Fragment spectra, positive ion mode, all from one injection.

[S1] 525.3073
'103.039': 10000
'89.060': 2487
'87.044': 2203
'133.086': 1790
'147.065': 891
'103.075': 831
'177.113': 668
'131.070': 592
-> Ranked ion formulas (unconfirmed): C28H45O9+ (score 0.59, explains 88%). Under C28H45O9+: main product ions: 177.113 C8H17O4+, 147.065 C6H11O4+, 133.086 C6H13O3+, 131.070 C6H11O3+, 103.075 C5H11O2+, 103.039 C4H7O3+, 89.060 C4H9O2+, 87.044 C4H7O2+. Observed at 5.8 min.

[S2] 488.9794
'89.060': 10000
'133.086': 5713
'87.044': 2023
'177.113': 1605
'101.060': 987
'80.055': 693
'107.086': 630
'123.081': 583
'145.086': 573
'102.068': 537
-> By mass alone: 145.086 C7H13O3+, 133.086 C6H13O3+, 123.081 C8H11O+, 107.086 C8H11+, 101.060 C5H9O2+, 89.060 C4H9O2+, 87.044 C4H7O2+. Ranked ion formulas (unconfirmed): C17H13O13S2+ (score 0.47, explains 86%). Observed at 6.0 min.

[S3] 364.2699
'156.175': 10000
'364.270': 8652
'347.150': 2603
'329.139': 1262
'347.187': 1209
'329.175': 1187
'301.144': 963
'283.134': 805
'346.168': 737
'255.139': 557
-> Ion formula probably C18H38NO6+. This ion alone may not settle the call. Observed at 6.5 min.
Annotated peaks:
  364.270 precursor
  156.175 C10H22N+

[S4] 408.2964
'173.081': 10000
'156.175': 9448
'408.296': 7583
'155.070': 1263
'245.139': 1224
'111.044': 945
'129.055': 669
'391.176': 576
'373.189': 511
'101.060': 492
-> Ion formula probably C20H42NO7+. Observed at 6.5 min.
Annotated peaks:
  408.296 precursor
  173.081 C8H13O4+
  156.175 C10H22N+
  155.070 C8H11O3+
  129.055 C6H9O3+
  111.044 C6H7O2+
  101.060 C5H9O2+

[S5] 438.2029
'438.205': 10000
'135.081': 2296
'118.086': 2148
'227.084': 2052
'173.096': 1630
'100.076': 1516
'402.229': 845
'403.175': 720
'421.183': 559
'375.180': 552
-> By mass alone: 135.081 C9H11O+, 118.086 C5H12NO2+, 100.076 C5H10NO+. Observed at 7.0 min.

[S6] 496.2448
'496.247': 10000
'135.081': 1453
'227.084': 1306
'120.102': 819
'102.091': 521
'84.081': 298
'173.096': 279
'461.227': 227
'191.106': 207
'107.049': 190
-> By mass alone: 135.081 C9H11O+, 120.102 C5H14NO2+, 107.049 C7H7O+, 102.091 C5H12NO+, 84.081 C5H10N+. Observed at 7.1 min.

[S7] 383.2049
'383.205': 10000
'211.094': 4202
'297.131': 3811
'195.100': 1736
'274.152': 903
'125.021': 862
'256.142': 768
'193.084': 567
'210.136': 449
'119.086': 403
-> Ion formula probably C18H32NaO7+. This ion alone may not settle the call. Observed at 7.7 min.
Annotated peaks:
  383.205 precursor
  297.131 C13H22NaO6+ loss of C5H10O
  211.094 C9H16NaO4+
  195.100 C9H16NaO3+
  193.084 C9H14NaO3+
  125.021 C4H6NaO3+
  119.086 C9H11+

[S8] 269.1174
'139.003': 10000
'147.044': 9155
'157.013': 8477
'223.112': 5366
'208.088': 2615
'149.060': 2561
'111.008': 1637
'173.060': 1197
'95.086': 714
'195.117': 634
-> Ion formula probably C17H17O3+. May be an in-source fragment. Observed at 8.7 min.
Annotated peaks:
  223.112 C16H15O+ loss of CH2O2
  208.088 C15H12O+•
  195.117 C15H15+ loss of C2H2O3
  173.060 C11H9O2+ loss of C6H8O
  149.060 C9H9O2+
  147.044 C9H7O2+
  111.008 C5H3O3+
  95.086 C7H11+

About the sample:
Source given for the study: environmental samples
Instrument: Q Exactive
Preparation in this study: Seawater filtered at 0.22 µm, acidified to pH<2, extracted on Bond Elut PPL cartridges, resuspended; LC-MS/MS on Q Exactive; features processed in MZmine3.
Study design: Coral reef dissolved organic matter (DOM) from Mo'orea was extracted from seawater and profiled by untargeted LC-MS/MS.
Method: Q Exactive LC-MS/MS, PPL extract
Material: seawater DOM (PPL extract)
Setting: coral reef, Mo'orea
Project: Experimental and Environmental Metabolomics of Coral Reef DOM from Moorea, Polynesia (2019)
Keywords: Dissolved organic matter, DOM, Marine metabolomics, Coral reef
